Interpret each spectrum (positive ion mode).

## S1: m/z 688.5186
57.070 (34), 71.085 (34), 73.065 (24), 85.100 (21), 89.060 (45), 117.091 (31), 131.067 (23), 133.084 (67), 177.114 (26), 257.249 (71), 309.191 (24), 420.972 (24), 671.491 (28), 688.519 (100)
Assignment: Ion formula C34H74NO12+; adduct and structure open. Class: Organooxygen compounds. Confidence 0.95. RT = 4.5 min.
Peaks: 688.519 C34H74NO12+ (precursor) | 671.491 C34H71O12+ (NH3 lost) | 309.191 C14H29O7+ | 177.114 C11H15NO+• | 117.091 C6H13O2+ | 89.060 C4H9O2+ | 73.065 C4H9O+ | 71.085 C5H11+ | 57.070 C4H9+

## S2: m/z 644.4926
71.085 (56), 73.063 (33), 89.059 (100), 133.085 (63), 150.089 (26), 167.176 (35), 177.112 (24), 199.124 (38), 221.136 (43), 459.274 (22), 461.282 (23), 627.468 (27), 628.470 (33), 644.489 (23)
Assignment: [M+NH4]+ of C32H66O11; a weak lead is CCCCCCCCCCCCOCCOCCOCCOCCOCCOCCOCCOCCOCCOCCO or something close to it. Confidence 0.70. RT = 4.5 min.
Candidates for C32H66O11 [M+NH4]+, with the chance of each: CCCCCCCCCCCCOCCOCCOCCOCCOCCOCCOCCOCCOCCOCCO (70%) | not listed (30%)
Peaks: 644.489 C32H70NO11+ (precursor) | 627.468 C32H67O11+ (NH3 lost) | 177.112 C8H17O4+ | 133.085 C6H13O3+ | 89.059 C4H9O2+ | 71.085 C5H11+

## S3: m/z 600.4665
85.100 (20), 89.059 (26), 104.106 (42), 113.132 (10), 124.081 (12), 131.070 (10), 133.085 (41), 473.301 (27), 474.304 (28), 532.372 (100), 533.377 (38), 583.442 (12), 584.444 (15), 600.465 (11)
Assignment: Ion formula C30H66NO10+; adduct and structure open. Some main peaks are unassigned, so the spectrum may be mixed. RT = 4.6 min

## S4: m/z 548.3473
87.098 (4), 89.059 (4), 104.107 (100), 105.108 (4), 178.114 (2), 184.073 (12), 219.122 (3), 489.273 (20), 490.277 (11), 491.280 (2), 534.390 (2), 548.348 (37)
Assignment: Tentatively the lipid LPC O-18:0 (C26H56NO6P, [M+K]+). Another ion of the same compound would help confirm this. Confidence 0.51. RT = 4.6 min.
Peaks: 548.348 C26H56KNO6P+ (precursor) | 489.273 C23H47KO6P+ (C3H9N lost) | 104.107 C5H14NO+

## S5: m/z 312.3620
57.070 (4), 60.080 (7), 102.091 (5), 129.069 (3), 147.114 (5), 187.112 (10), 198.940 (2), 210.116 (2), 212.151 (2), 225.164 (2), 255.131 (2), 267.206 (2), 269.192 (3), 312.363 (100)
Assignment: Ion formula C21H46N+; adduct and structure open. A better scan would help confirm this. RT = 4.7 min

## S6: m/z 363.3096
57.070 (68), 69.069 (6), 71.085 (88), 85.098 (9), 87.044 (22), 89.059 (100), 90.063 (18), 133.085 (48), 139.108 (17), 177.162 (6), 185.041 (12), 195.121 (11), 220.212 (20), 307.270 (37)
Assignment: Likely 3,6,9,12-Tetraoxatetracosan-1-ol, CCCCCCCCCCCCOCCOCCOCCOCCO or a close isomer (C20H42O5, [M+H]+). Class: Organooxygen compounds. Confidence 0.85. RT = 4.8 min.
Candidates for C20H42O5 [M+H]+, with the chance of each: 3,6,9,12-Tetraoxatetracosan-1-ol, CCCCCCCCCCCCOCCOCCOCCOCCO (85%) | not listed (15%)
Peaks: 177.162 C13H21+ | 87.044 C4H7O2+ | 71.085 C5H11+ | 69.069 C5H9+ | 57.070 C4H9+

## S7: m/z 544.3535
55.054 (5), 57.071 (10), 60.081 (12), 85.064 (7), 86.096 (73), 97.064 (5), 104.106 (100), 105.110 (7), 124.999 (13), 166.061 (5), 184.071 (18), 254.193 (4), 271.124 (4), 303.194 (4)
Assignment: Small ions: 104.106 C5H14NO+, 86.096 C5H12N+, 60.081 C3H10N+. Commonly read as 104.106 (choline), though other structures fit. RT = 4.9 min

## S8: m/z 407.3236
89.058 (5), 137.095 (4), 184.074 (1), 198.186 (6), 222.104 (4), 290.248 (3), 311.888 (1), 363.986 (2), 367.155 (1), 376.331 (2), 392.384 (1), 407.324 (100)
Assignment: Ion formula probably C22H44N2NaO3+. Another ion of the same compound would help confirm this. RT = 4.9 min

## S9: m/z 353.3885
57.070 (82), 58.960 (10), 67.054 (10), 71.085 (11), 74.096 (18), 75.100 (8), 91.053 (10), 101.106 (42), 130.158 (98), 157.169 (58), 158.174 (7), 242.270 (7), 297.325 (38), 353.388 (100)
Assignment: Ion formula probably C23H49N2+. Confidence 0.64. RT = 5.0 min.
Peaks: 353.388 C23H49N2+ (precursor) | 297.325 C19H41N2+ (C4H8 lost) | 157.169 C9H21N2+ | 130.158 C8H20N+ | 101.106 C5H13N2+ | 74.096 C4H12N+ | 71.085 C5H11+ | 67.054 C5H7+ | 57.070 C4H9+

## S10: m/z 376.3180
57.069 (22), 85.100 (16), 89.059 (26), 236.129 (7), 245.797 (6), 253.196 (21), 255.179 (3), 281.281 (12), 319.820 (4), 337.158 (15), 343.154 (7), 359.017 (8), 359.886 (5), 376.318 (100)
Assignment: Small ions: 89.059 C4H9O2+, 57.069 C4H9+. Commonly read as 89.059 (polyethylene glycol unit), though other structures fit. RT = 5.0 min

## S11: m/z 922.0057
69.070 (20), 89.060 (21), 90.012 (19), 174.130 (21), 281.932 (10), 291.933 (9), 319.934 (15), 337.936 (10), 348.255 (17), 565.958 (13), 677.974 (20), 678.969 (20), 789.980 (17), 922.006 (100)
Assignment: Small ions: 89.060 C4H9O2+. Commonly read as 89.060 (polyethylene glycol unit), though other structures fit. RT = 5.0 min

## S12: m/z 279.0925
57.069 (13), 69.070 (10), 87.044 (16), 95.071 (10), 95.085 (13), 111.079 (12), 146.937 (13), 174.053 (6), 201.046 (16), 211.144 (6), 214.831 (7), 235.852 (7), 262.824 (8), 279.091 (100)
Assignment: [M+H]+ of C18H15OP; best candidate, uncertain: Triphenylphosphine oxide, O=P(c1ccccc1)(c1ccccc1)c1ccccc1. RT = 5.1 min

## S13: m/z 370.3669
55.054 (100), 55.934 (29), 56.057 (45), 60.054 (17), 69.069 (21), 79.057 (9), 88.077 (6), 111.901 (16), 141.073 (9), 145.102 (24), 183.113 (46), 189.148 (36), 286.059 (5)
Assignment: Ion formula probably C23H48NO2+. Some main peaks are unassigned, so the spectrum may be mixed. RT = 5.1 min

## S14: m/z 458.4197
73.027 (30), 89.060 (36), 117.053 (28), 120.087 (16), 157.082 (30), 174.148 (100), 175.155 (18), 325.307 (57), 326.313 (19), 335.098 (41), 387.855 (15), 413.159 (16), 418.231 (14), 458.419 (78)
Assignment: Ion formula probably C27H56NO4+. Confidence 0.72. RT = 5.1 min.
Peaks: 458.419 C27H56NO4+ (precursor) | 325.307 C21H41O2+ | 174.148 C9H20NO2+ | 117.053 C5H9O3+ | 73.027 C3H5O2+

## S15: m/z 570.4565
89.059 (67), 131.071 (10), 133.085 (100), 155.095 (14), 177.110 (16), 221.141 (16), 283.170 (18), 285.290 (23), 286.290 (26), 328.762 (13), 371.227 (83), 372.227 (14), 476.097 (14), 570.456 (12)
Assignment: C29H64NO9+; most likely C29H60O9 as [M+NH4]+. No structure assigned. Confidence 0.70. RT = 5.2 min.
Candidates for C29H60O9 [M+NH4]+, with the chance of each: CCCCCCCCCCCCCOCCOCCOCCOCCOCCOCCOCCOCCO (6%) | CC(C)CCCCCCCCCCOCCOCCOCCOCCOCCOCCOCCOCCO (4%) | not listed (90%)
Peaks: 570.456 C29H64NO9+ (precursor) | 371.227 C16H35O9+ | 221.141 C13H19NO2+• | 133.085 C6H13O3+ | 89.059 C4H9O2+

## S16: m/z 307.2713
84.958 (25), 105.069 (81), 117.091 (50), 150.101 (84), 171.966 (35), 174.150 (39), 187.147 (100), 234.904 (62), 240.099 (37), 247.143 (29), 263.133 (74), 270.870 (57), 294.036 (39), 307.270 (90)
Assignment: Ion formula C17H36N2NaO+; adduct and structure open. Another ion of the same compound would help confirm this. Some main peaks are unassigned, so the spectrum may be mixed. RT = 5.3 min

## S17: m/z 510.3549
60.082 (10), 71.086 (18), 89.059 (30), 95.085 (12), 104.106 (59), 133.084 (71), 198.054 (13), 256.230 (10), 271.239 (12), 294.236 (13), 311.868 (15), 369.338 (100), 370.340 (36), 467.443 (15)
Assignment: Ion formula probably C25H53NO7P+. RT = 5.4 min

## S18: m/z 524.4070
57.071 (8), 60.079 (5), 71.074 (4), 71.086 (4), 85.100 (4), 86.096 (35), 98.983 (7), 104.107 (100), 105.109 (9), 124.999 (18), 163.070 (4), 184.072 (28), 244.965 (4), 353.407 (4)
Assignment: C27H59NO6P+; most likely C27H58NO6P as [M+H]+. No structure assigned. Class: Glycerophospholipids. Confidence 0.89. RT = 5.4 min.
Peaks: 184.072 C5H15NO4P+ | 124.999 C2H6O4P+ | 104.107 C5H14NO+ | 86.096 C5H12N+ | 57.071 C4H9+

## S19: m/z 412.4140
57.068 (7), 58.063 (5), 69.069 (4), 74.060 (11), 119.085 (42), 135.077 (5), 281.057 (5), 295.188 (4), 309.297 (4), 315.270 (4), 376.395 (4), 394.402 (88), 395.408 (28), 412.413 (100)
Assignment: C26H54NO2+; most likely C26H53NO2 as [M+H]+. No structure assigned. Confidence 0.87. RT = 5.4 min.
Peaks: 412.413 C26H54NO2+ (precursor) | 394.402 C26H52NO+ (H2O lost) | 119.085 C9H11+ | 74.060 C3H8NO+ | 69.069 C5H9+

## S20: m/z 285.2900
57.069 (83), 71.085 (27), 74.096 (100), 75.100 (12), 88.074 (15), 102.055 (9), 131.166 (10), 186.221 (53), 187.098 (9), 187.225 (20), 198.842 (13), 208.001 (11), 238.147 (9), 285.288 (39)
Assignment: Ion formula C17H37N2O+; adduct and structure open. A better scan would help confirm this. Confidence 0.92. RT = 5.6 min.
Peaks: 285.288 C17H37N2O+ (precursor) | 186.221 C12H28N+ (C5H9NO lost) | 74.096 C4H12N+ | 71.085 C5H11+ | 57.069 C4H9+

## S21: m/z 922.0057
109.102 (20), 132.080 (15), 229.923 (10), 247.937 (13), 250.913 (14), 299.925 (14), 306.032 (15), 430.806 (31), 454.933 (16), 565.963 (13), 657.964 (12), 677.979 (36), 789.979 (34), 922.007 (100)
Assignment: Small ions: 132.080 C9H10N+. RT = 5.6 min

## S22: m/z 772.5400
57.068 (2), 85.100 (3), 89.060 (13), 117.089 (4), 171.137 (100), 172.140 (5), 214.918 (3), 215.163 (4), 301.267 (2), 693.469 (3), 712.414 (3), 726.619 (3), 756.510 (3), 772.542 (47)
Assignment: [M+NH4]+ of C38H74O14; best candidate, uncertain: CCCCCCCC(=O)OCCOCCOCCOCCOCCOCCOCCOCCOCCOCCOCCOC(=O)CCCCCCC. Class: Glycerolipids. Confidence 0.70. RT = 5.6 min.
Candidates for C38H74O14 [M+NH4]+, with the chance of each: CCCCCCCC(=O)OCCOCCOCCOCCOCCOCCOCCOCCOCCOCCOCCOC(=O)CCCCCCC (70%) | CCCCCCCC(=O)OCCOCCOCCOCCOCCOCCOCCOCCOCCOCCOCCOC(=O)C(CC)CCCC (6%) | CCCCC(CC)C(=O)OCCOCCOCCOCCOCCOCCOCCOCCOCCOCCOCCOC(=O)C(CC)CCCC (4%) | not listed (20%)
Peaks: 772.542 C38H78NO14+ (precursor) | 171.137 C10H19O2+ | 89.060 C4H9O2+

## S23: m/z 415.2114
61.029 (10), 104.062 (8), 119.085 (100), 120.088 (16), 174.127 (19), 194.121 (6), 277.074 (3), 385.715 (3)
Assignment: Ion formula probably C24H31O6+. Confidence 0.75. RT = 5.7 min.
Candidates for C24H32O7 [M+H-H2O]+, with the chance of each: Schizandrin, COc1cc2c(c(OC)c1OC)-c1c(cc(OC)c(OC)c1OC)CC(C)(O)C(C)C2 (37%) | not listed (63%)
Peaks: 119.085 C9H11+ | 61.029 C2H5O2+

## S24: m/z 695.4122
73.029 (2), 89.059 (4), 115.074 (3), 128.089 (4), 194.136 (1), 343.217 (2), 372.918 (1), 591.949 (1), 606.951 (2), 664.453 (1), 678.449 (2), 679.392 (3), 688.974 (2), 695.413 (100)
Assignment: Ion formula C39H60NaO9+; adduct and structure open. A better scan would help confirm this. RT = 5.7 min

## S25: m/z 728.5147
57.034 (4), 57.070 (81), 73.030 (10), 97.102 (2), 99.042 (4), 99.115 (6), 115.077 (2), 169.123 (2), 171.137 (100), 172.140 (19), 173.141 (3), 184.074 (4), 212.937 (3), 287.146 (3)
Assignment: C36H74NO13+; most likely C36H70O13 as [M+NH4]+. No structure assigned. Confidence 0.70. RT = 5.7 min.
Candidates for C36H70O13 [M+NH4]+, with the chance of each: CCCCC(CC)C(=O)OCCOCCOCCOCCOCCOCCOCCOCCOCCOCCOC(=O)C(CC)CCCC (31%) | CCCCCCCC(=O)OCCOCCOCCOCCOCCOCCOCCOCCOCCOCCOC(=O)C(CC)CCCC (4%) | not listed (65%)
Peaks: 171.137 C10H19O2+ | 57.070 C4H9+

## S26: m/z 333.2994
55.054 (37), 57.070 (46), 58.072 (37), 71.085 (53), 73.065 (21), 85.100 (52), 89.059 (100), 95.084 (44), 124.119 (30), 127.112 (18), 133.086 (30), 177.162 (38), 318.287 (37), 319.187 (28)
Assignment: C19H41O4+; most likely C19H40O4 as [M+H]+. No structure assigned. Class: Organooxygen compounds. Confidence 0.84. RT = 5.8 min.
Candidates for C19H40O4 [M+H]+, with the chance of each: 2-[2-(2-tridecoxyethoxy)ethoxy]ethanol, CCCCCCCCCCCCCOCCOCCOCCO (43%) | not listed (57%)
Peaks: 177.162 C13H21+ | 85.100 C6H13+ | 73.065 C4H9O+ | 71.085 C5H11+ | 57.070 C4H9+ | 55.054 C4H7+

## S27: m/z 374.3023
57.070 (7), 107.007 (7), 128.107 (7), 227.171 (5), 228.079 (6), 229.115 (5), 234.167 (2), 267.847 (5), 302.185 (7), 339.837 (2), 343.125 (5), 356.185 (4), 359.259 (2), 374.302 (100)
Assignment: Ion formula C22H41NNaO2+; adduct and structure open. Another ion of the same compound would help confirm this. RT = 5.8 min

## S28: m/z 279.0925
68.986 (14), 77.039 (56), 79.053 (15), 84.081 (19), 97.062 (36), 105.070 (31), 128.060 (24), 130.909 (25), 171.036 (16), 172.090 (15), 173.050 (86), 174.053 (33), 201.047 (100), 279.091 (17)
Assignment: Small ions: 84.081 C5H10N+, 77.039 C6H5+. Commonly read as 84.081 (lysine or pipecolate immonium), though other structures fit. RT = 5.8 min

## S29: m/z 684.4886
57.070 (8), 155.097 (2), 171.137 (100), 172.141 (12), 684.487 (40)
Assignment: C34H70NO12+; most likely C34H66O12 as [M+NH4]+. No structure assigned. Confidence 0.82. RT = 5.8 min.
Candidates for C34H66O12 [M+NH4]+, with the chance of each: CCCCCCCC(=O)OCCOCCOCCOCCOCCOCCOCCOCCOCCOC(=O)CCCCCCC (46%) | CCCCC(CC)C(=O)OCCOCCOCCOCCOCCOCCOCCOCCOCCOC(=O)C(CC)CCCC (9%) | CCCCCCCC(=O)OCCOCCOCCOCCOCCOCCOCCOCCOCCOC(=O)C(CC)CCCC (4%) | not listed (41%)
Peaks: 684.487 C34H70NO12+ (precursor) | 171.137 C10H19O2+ | 57.070 C4H9+

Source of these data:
Species: Tunicata
Instrument: 6545 Q-TOF LC/MS
Study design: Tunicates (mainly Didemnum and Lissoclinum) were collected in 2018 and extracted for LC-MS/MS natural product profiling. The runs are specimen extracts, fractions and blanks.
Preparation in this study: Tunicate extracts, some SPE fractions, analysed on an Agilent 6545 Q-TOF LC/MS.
Material: tunicate
Method: Agilent 6545 Q-TOF LC/MS
Dataset: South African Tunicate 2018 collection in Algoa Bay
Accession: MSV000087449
